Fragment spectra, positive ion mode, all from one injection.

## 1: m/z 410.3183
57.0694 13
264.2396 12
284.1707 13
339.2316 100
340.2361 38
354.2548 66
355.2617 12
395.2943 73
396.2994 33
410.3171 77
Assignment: Neutral losses: C4H8 to 354.2548. By mass alone: 57.0694 C4H9+. Elutes at 9.1 min.

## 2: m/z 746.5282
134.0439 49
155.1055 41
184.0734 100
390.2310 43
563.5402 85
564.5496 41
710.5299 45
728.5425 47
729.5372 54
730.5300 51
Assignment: Not annotated. Elutes at 8.7 min.

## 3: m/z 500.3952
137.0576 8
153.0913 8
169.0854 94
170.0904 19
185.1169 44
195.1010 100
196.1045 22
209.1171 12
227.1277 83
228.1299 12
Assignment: Tentative composition C28H54NO6+. Confidence 0.60. Elutes at 8.6 min.
Peak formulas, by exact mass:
- 227.1277 = C12H19O4+
- 209.1171 = C12H17O3+
- 195.1010 = C11H15O3+
- 185.1169 = C10H17O3+
- 169.0854 = C9H13O3+
- 153.0913 = C9H13O2+

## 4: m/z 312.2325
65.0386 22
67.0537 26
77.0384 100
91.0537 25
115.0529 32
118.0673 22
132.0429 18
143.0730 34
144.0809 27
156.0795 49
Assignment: Tentative composition C21H30NO+. Confidence 0.87. Elutes at 8.8 min.
Peak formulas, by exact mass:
- 156.0795 = C11H10N+ loss of C10H20O
- 144.0809 = C10H10N+ loss of C11H20O
- 143.0730 = C10H9N+•
- 115.0529 = C9H7+ loss of C12H23NO
- 91.0537 = C7H7+
- 77.0384 = C6H5+
- 67.0537 = C5H7+
- 65.0386 = C5H5+
Candidates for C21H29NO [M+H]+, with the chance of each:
- Dimepheptanol, CCC(O)C(CC(C)N(C)C)(c1ccccc1)c1ccccc1: 49%
- other: 51%

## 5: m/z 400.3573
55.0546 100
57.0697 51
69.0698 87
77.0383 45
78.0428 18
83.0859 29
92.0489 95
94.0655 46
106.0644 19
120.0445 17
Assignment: Tentative composition C27H46NO+. Confidence 0.75. Elutes at 9.4 min.
Peak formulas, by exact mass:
- 120.0445 = C7H6NO+
- 106.0644 = C7H8N+
- 94.0655 = C6H8N+
- 92.0489 = C6H6N+
- 83.0859 = C6H11+
- 77.0383 = C6H5+
- 69.0698 = C5H9+
- 57.0697 = C4H9+
- 55.0546 = C4H7+
Candidates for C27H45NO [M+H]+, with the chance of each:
- CC(C)CCCC(C)C1CCC2C3CC(=O)NC45CC4CCC5(C)C3CCC12C: 15%
- CC(C)CCCC(C)C1CCC2C3CC=C4CC(=NO)CCC4(C)C3CCC12C: 7%
- CC(C)CCCC(C)C1CCC2C3C(=NO)CC4C=CCCC4(C)C3CCC12C (in silico): 5%
- CC(C)CCCC(C)C1CCC2C3CCC4CC=CC(=NO)C4(C)C3CCC12C: 5%
- CC(C)CCCC(C)C1CCC2C3CC(=NO)C4=CCCCC4(C)C3CCC12C: 3%
- other: 65%

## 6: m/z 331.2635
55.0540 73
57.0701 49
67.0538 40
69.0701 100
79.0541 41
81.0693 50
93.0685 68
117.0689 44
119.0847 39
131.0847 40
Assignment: Ion C22H35O2+, likely [M+H]+ of C22H34O2; structure open. Confidence 0.85. Elutes at 8.6 min.
Peak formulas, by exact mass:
- 131.0847 = C10H11+
- 119.0847 = C9H11+
- 117.0689 = C9H9+
- 81.0693 = C6H9+
- 79.0541 = C6H7+
- 69.0701 = C5H9+
- 67.0538 = C5H7+
- 57.0701 = C4H9+
- 55.0540 = C4H7+

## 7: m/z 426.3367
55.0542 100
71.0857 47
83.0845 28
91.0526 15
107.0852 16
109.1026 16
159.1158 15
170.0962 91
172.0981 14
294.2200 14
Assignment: Tentative composition C28H44NO2+. Confidence 0.84. Elutes at 9.2 min.
Peak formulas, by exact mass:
- 294.2200 = C21H28N+ loss of C7H16O2
- 170.0962 = C12H12N+
- 159.1158 = C12H15+
- 107.0852 = C8H11+
- 83.0845 = C6H11+
- 71.0857 = C5H11+
- 55.0542 = C4H7+

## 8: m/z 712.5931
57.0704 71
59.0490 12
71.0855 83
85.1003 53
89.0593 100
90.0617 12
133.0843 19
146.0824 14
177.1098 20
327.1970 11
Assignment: Ion C38H82NO10+, likely [M+NH4]+ of C38H78O10; structure open. Class: Organooxygen compounds. Confidence 0.75. Elutes at 9.7 min.
Peak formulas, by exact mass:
- 85.1003 = C6H13+
- 71.0855 = C5H11+
- 59.0490 = C3H7O+
- 57.0704 = C4H9+

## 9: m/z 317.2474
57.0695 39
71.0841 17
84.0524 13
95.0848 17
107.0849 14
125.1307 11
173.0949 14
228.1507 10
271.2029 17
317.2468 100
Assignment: Ion formula C21H33O2+; adduct and structure open. Elutes at 8.6 min.

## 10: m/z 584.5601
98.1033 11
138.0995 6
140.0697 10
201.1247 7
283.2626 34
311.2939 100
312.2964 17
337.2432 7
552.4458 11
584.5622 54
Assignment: Ion C36H74NO4+, likely [M+NH4]+ of C36H70O4; structure open. Confidence 0.70. Elutes at 9.2 min.
Peak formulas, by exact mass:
- 584.5622 = C36H74NO4+ (precursor)
- 311.2939 = C20H39O2+
- 283.2626 = C18H35O2+
Candidates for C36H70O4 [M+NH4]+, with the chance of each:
- 2-hexadecanoyloxyethyl octadecanoate, CCCCCCCCCCCCCCCCCC(=O)OCCOC(=O)CCCCCCCCCCCCCCC: 9%
- 3-hexadecanoyloxybutyl hexadecanoate, CCCCCCCCCCCCCCCC(=O)OCCC(C)OC(=O)CCCCCCCCCCCCCCC: 5%
- ethyl 12-hexadecanoyloxyoctadecanoate, CCCCCCCCCCCCCCCC(=O)OC(CCCCCC)CCCCCCCCCCC(=O)OCC: 4%
- dipentadecan-7-yl hexanedioate, CCCCCCCCC(CCCCCC)OC(=O)CCCCC(=O)OC(CCCCCC)CCCCCCCC: 3%
- 2-ethylhexyl 12-decanoyloxyoctadecanoate, CCCCCCCCCC(=O)OC(CCCCCC)CCCCCCCCCCC(=O)OCC(CC)CCCC: 3%
- other: 76%

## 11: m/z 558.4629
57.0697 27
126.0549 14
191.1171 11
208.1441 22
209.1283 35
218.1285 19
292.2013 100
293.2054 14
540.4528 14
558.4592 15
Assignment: Tentative composition C34H60N3O3+. Confidence 0.51. Elutes at 9.5 min.
Peak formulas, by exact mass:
- 558.4592 = C34H60N3O3+ (precursor)
- 540.4528 = C34H58N3O2+ loss of H2O
- 292.2013 = C16H26N3O2+
- 218.1285 = C12H16N3O+
- 209.1283 = C11H17N2O2+
- 208.1441 = C11H18N3O+
- 191.1171 = C11H15N2O+
- 126.0549 = C6H8NO2+
- 57.0697 = C4H9+

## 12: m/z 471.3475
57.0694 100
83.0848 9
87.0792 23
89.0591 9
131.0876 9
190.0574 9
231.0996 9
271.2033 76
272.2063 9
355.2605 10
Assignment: Ion C30H47O4+, likely [M+H]+ of C30H46O4; structure open. Confidence 0.70. Elutes at 9.1 min.
Peak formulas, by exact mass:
- 355.2605 = C24H35O2+ loss of C6H12O2
- 87.0792 = C5H11O+
- 83.0848 = C6H11+
- 57.0694 = C4H9+

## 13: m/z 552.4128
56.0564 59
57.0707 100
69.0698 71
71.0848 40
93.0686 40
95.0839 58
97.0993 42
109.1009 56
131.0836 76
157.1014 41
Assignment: Tentative composition C32H55N3NaO3+. Another ion of the same compound would help confirm this. Confidence 0.72. Elutes at 8.6 min.
Peak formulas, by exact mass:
- 157.1014 = C12H13+
- 109.1009 = C8H13+
- 93.0686 = C7H9+
- 71.0848 = C5H11+
- 69.0698 = C5H9+
- 57.0707 = C4H9+

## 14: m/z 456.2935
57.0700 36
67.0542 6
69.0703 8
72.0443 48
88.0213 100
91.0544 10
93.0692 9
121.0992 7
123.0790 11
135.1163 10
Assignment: By mass alone: 135.1163 C10H15+, 93.0692 C7H9+, 91.0544 C7H7+, 72.0443 C3H6NO+, 69.0703 C5H9+, 67.0542 C5H7+, 57.0700 C4H9+. Tentative formulas, best first: C28H42NO2S+, score 0.23. Elutes at 8.6 min.

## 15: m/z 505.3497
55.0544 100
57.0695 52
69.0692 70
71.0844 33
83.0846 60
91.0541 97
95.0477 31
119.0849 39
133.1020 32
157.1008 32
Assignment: Tentative composition C28H50NaO6+. A better scan would help confirm this. Confidence 0.81. Elutes at 8.7 min.
Peak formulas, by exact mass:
- 157.1008 = C12H13+
- 119.0849 = C9H11+
- 91.0541 = C7H7+
- 83.0846 = C6H11+
- 71.0844 = C5H11+
- 69.0692 = C5H9+
- 57.0695 = C4H9+
- 55.0544 = C4H7+

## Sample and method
Organism or sample type: Tunicata
Mass spectrometer: 6545 Q-TOF LC/MS
Preparation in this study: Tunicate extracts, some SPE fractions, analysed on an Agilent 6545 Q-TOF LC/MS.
Material: tunicate
Method: Agilent 6545 Q-TOF LC/MS
Title: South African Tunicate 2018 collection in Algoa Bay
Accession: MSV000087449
